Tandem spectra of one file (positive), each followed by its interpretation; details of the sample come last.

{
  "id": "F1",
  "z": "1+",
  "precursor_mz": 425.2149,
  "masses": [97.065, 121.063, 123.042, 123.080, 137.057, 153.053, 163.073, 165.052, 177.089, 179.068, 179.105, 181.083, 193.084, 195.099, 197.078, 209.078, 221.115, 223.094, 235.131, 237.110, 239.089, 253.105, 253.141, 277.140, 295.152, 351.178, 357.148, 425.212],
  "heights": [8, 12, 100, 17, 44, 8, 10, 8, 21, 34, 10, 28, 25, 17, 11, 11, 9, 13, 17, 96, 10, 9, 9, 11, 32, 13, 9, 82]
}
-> By mass alone: 97.065 C6H9O+. Candidate ion formulas, none certain: C20H34NaO8+, score 0.31. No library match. It comes off at 601 s.

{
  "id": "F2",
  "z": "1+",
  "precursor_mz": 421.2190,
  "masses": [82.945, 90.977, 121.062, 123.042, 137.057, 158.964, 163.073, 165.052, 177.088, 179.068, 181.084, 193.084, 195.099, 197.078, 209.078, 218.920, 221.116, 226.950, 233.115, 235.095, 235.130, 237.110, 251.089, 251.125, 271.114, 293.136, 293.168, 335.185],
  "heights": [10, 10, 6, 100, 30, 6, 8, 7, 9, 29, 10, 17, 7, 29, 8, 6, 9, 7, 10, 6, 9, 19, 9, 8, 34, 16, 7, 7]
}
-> Best ion formula, uncertain: C21H34NaO7+. This spectrum alone may not be enough to confirm it. It comes off at 582 s.
Annotated peaks: 335.185 = C19H27O5+; 293.136 = C14H22NaO5+; 251.125 = C12H20NaO4+; 251.089 = C11H16NaO5+; 235.130 = C12H20NaO3+; 235.095 = C11H16NaO4+; 233.115 = C12H18NaO3+; 209.078 = C9H14NaO4+; 197.078 = C8H14NaO4+; 177.088 = C9H14NaO2+; 165.052 = C7H10NaO3+; 163.073 = C8H12NaO2+; 121.062 = C6H10NaO+

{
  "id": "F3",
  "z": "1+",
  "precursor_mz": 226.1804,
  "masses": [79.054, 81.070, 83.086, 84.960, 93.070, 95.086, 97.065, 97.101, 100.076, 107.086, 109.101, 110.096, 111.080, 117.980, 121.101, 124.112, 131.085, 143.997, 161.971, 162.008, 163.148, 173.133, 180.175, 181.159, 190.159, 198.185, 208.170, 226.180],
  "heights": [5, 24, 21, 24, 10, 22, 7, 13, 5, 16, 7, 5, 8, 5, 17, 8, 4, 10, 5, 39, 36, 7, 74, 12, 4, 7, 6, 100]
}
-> Best ion formula, uncertain: C13H24NO2+. It comes off at 444 s.
Annotated peaks: 226.180 = precursor; 208.170 = C13H22NO+; 198.185 = C12H24NO+; 190.159 = C13H20N+; 181.159 = C12H21O+; 180.175 = C12H22N+; 173.133 = C13H17+; 163.148 = C12H19+; 131.085 = C10H11+; 124.112 = C8H14N+; 121.101 = C9H13+; 111.080 = C7H11O+; 110.096 = C7H12N+; 109.101 = C8H13+; 107.086 = C8H11+; 100.076 = C5H10NO+; 97.101 = C7H13+; 97.065 = C6H9O+; 95.086 = C7H11+; 93.070 = C7H9+; 83.086 = C6H11+; 81.070 = C6H9+; 79.054 = C6H7+

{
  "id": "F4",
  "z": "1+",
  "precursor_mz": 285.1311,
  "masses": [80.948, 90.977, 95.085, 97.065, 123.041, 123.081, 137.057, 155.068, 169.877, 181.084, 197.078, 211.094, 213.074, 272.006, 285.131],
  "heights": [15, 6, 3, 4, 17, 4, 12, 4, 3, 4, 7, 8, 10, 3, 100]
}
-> Best ion formula, uncertain: C12H22NaO6+. It comes off at 400 s.
Annotated peaks: 285.131 = precursor; 213.074 = C8H14NaO5+; 211.094 = C9H16NaO4+; 197.078 = C8H14NaO4+; 155.068 = C6H12NaO3+; 97.065 = C6H9O+; 95.085 = C7H11+

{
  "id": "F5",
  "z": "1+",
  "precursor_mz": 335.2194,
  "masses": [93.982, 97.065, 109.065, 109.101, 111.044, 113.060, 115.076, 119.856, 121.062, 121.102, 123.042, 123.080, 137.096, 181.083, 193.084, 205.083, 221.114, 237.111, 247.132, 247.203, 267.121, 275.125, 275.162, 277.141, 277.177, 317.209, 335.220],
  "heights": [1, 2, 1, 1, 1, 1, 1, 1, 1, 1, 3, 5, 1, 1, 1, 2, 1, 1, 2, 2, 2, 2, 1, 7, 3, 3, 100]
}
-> Ion C18H32NaO4+, likely [M+Na]+ of C18H32O4; structure open. It comes off at 619 s.
Annotated peaks: 335.220 = precursor; 317.209 = C18H30NaO3+; 277.177 = C15H26NaO3+; 277.141 = C14H22NaO4+; 275.162 = C15H24NaO3+; 247.203 = C15H28NaO+; 247.132 = C13H20NaO3+; 221.114 = C11H18NaO3+; 205.083 = C10H14NaO3+; 137.096 = C9H13O+; 121.102 = C9H13+; 121.062 = C6H10NaO+; 115.076 = C6H11O2+; 113.060 = C6H9O2+; 111.044 = C6H7O2+; 109.101 = C8H13+; 109.065 = C7H9O+; 97.065 = C6H9O+

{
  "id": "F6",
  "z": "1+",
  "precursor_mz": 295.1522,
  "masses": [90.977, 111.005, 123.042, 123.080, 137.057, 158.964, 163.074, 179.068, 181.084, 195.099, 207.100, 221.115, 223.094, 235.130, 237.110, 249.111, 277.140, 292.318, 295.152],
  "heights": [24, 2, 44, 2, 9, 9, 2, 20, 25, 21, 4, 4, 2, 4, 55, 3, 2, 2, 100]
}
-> Best ion formula, uncertain: C14H24NaO5+. It comes off at 349 s.
Annotated peaks: 295.152 = precursor; 249.111 = C12H18NaO4+; 235.130 = C12H20NaO3+; 223.094 = C10H16NaO4+; 221.115 = C11H18NaO3+; 207.100 = C10H16NaO3+

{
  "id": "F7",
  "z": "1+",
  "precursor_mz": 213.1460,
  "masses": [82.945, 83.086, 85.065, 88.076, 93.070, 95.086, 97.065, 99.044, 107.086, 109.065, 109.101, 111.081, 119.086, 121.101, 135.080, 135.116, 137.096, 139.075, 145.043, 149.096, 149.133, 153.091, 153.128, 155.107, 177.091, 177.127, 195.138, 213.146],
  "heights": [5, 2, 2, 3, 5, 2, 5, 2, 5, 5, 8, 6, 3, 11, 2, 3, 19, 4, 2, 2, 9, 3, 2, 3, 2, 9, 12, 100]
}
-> By mass alone: 155.107 C9H15O2+, 137.096 C9H13O+. Formula: undetermined. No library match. It comes off at 413 s.

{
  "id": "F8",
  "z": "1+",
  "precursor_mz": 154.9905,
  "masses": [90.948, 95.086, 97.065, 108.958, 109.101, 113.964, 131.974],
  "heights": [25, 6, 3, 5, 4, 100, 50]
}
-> Probably not a sample metabolite as such: iron adduct ion, FeC4H7N2O+. It comes off at 818 s.

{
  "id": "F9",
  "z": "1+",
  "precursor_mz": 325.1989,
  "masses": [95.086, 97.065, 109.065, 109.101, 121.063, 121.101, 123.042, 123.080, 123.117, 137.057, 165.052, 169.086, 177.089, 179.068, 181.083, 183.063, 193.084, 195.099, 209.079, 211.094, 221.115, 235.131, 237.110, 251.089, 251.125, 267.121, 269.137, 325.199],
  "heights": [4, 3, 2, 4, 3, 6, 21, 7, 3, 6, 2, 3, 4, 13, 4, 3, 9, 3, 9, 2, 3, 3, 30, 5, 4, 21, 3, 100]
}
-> Ion C16H30NaO5+, likely [M+Na]+ of C16H30O5; structure open. Another ion of the same compound would help confirm this. It comes off at 649 s.
Annotated peaks: 325.199 = precursor; 269.137 = C12H22NaO5+; 267.121 = C12H20NaO5+; 251.125 = C12H20NaO4+; 235.131 = C12H20NaO3+; 221.115 = C11H18NaO3+; 211.094 = C9H16NaO4+; 209.079 = C9H14NaO4+; 183.063 = C7H12NaO4+; 177.089 = C9H14NaO2+; 169.086 = C9H13O3+; 165.052 = C7H10NaO3+; 123.117 = C9H15+; 121.101 = C9H13+; 121.063 = C6H10NaO+; 109.101 = C8H13+; 109.065 = C7H9O+; 97.065 = C6H9O+; 95.086 = C7H11+

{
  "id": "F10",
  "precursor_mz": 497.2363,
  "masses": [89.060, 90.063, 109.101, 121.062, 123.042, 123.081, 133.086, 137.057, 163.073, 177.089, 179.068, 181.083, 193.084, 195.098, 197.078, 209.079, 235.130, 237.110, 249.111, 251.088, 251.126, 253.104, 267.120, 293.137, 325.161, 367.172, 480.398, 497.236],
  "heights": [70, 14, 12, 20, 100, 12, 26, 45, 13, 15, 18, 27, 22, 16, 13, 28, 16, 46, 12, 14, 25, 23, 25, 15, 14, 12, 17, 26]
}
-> Ion C23H38NaO10+, likely [M+Na]+ of C23H38O10; structure open. It comes off at 680 s.
Annotated peaks: 497.236 = precursor; 367.172 = C17H28NaO7+; 293.137 = C14H22NaO5+; 267.120 = C12H20NaO5+; 253.104 = C11H18NaO5+; 251.126 = C12H20NaO4+; 249.111 = C12H18NaO4+; 235.130 = C12H20NaO3+; 209.079 = C9H14NaO4+; 197.078 = C8H14NaO4+; 177.089 = C9H14NaO2+; 163.073 = C8H12NaO2+; 133.086 = C6H13O3+; 121.062 = C6H10NaO+; 109.101 = C8H13+; 89.060 = C4H9O2+

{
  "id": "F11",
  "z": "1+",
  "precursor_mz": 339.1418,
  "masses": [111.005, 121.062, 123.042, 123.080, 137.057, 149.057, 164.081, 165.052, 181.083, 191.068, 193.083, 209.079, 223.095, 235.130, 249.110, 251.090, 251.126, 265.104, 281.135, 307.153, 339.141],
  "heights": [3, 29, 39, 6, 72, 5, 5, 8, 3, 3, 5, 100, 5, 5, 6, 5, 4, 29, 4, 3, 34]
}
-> Ion C15H24NaO7+, likely [M+Na]+ of C15H24O7; structure open. It comes off at 431 s.
Annotated peaks: 339.141 = precursor; 281.135 = C13H22NaO5+; 265.104 = C12H18NaO5+; 251.090 = C11H16NaO5+; 249.110 = C12H18NaO4+; 235.130 = C12H20NaO3+; 223.095 = C10H16NaO4+; 209.079 = C9H14NaO4+; 165.052 = C7H10NaO3+; 149.057 = C7H10NaO2+; 121.062 = C6H10NaO+

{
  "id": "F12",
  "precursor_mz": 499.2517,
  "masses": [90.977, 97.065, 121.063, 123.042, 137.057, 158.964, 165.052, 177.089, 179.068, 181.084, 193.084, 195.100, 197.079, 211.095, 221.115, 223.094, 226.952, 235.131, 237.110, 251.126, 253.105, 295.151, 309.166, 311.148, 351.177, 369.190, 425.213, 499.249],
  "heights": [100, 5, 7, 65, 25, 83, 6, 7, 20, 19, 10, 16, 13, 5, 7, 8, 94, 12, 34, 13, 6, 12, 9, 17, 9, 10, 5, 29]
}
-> Best ion formula, uncertain: C23H40NaO10+. Much of the strong signal is not assigned to this ion. It comes off at 640 s.

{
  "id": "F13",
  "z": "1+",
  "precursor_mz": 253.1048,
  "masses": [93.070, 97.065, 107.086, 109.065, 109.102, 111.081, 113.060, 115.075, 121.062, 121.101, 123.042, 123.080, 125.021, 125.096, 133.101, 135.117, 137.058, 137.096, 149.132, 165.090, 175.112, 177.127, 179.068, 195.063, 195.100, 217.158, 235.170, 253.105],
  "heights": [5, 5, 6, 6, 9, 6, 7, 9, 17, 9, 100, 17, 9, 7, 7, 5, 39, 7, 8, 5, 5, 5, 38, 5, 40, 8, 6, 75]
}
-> Ion C11H18NaO5+, likely [M+Na]+ of C11H18O5; structure open. It comes off at 545 s.
Annotated peaks: 253.105 = precursor; 195.063 = C8H12NaO4+; 165.090 = C10H13O2+; 137.096 = C9H13O+; 135.117 = C10H15+; 133.101 = C10H13+; 125.096 = C8H13O+; 125.021 = C4H6NaO3+; 121.101 = C9H13+; 121.062 = C6H10NaO+; 115.075 = C6H11O2+; 113.060 = C6H9O2+; 111.081 = C7H11O+; 109.102 = C8H13+; 109.065 = C7H9O+; 107.086 = C8H11+; 97.065 = C6H9O+; 93.070 = C7H9+

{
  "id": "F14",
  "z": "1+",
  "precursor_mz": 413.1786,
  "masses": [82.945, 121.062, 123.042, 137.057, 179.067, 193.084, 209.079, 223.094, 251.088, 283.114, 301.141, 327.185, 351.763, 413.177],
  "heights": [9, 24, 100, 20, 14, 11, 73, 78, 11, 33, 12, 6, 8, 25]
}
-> Best ion formula, uncertain: C18H30NaO9+. It comes off at 452 s.
Annotated peaks: 413.177 = precursor; 283.114 = C12H20NaO6+; 223.094 = C10H16NaO4+; 209.079 = C9H14NaO4+; 121.062 = C6H10NaO+

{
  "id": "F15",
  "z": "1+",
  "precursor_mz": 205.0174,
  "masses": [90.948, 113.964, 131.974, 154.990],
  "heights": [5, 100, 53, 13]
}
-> Likely inorganic or metal-containing ion. It comes off at 789 s.

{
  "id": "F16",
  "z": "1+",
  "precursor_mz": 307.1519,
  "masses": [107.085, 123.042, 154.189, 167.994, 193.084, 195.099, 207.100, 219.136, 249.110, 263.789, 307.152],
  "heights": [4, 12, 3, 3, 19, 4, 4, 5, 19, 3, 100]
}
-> Ion C15H24NaO5+, likely [M+Na]+ of C15H24O5; structure open. It comes off at 463 s.
Annotated peaks: 307.152 = precursor; 249.110 = C12H18NaO4+; 219.136 = C12H20NaO2+; 207.100 = C10H16NaO3+; 107.085 = C8H11+

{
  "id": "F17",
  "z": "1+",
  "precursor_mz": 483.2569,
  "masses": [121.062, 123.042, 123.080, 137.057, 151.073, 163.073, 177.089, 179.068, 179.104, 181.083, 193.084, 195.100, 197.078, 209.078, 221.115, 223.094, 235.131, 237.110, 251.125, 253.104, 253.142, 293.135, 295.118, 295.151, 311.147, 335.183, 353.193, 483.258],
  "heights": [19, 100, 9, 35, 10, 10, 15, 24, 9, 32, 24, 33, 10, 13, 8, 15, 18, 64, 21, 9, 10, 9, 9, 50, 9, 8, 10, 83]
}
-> Candidate ion formulas, none certain: C23H40NaO9+, score 0.30. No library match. It comes off at 733 s.

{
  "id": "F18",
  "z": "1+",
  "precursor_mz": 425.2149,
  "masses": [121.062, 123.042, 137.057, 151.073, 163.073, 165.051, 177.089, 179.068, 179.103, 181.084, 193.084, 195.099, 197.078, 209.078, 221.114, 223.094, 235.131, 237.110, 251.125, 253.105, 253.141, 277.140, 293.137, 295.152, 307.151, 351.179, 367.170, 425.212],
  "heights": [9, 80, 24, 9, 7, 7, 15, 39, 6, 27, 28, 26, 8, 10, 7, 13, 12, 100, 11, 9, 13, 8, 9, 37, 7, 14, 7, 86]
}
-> Candidate ion formulas, none certain: C20H34NaO8+, score 0.28. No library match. It comes off at 747 s.

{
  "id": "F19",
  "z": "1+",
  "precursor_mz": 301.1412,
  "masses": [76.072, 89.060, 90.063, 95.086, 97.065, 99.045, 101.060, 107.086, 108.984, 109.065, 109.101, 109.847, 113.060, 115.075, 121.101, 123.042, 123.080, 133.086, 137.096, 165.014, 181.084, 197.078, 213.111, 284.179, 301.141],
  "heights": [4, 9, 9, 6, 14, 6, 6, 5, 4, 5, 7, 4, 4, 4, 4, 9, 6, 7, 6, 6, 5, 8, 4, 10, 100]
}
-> Ion C16H22NaO4+, likely [M+Na]+ of C16H22O4; structure open. A better scan would help confirm this. It comes off at 636 s.
Annotated peaks: 301.141 = precursor; 213.111 = C9H18NaO4+; 197.078 = C8H14NaO4+; 137.096 = C9H13O+; 121.101 = C9H13+; 115.075 = C6H11O2+; 113.060 = C6H9O2+; 109.101 = C8H13+; 109.065 = C7H9O+; 107.086 = C8H11+; 101.060 = C5H9O2+; 99.045 = C5H7O2+; 97.065 = C6H9O+; 95.086 = C7H11+

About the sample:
Organism listed for the study: Coral
MS platform: Q Exactive
Project: Coral Organelles
